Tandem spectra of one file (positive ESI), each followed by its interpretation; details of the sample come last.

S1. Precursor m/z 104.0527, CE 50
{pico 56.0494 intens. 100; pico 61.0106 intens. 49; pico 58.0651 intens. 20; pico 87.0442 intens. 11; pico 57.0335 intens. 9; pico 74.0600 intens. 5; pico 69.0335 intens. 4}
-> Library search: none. No confident formula. Precursor loses CH4S to 56.0494. Low-mass fragments fit 58.0651 C3H8N+, 56.0494 C3H6N+. The spectrum may be mixed. Retention 1028 s.

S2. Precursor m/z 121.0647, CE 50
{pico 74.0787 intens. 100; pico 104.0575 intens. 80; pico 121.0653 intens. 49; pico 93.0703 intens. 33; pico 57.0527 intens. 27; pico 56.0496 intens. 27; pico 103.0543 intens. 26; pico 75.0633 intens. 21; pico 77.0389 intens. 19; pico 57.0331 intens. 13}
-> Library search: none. No confident formula. Precursor loses CO to 93.0703. Low-mass fragments fit 103.0543 C8H7+, 93.0703 C7H9+, 77.0389 C6H5+. The spectrum may be mixed. Retention 1128 s.

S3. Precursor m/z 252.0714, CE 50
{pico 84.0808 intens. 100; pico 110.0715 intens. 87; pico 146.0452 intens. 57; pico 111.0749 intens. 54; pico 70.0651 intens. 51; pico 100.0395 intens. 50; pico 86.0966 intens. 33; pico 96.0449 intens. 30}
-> Best ion formula, uncertain: C8H14NO8+. This ion alone may not settle the call. Estimated probability 0.81. Retention 970 s.
Fragment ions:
- m/z 70.0651 C4H8N+
- m/z 84.0808 C5H10N+
- m/z 86.0966 C5H12N+
- m/z 96.0449 C5H6NO+
- m/z 100.0395 C4H6NO2+
- m/z 146.0452 C5H8NO4+

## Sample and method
Organism: Escherichia coli
Acquired on: Thermo Orbitrap Exploris 240
Run details: strain: clinical isolate; time: 0 h; material: culture supernatant; dose: 4x MIC
Study: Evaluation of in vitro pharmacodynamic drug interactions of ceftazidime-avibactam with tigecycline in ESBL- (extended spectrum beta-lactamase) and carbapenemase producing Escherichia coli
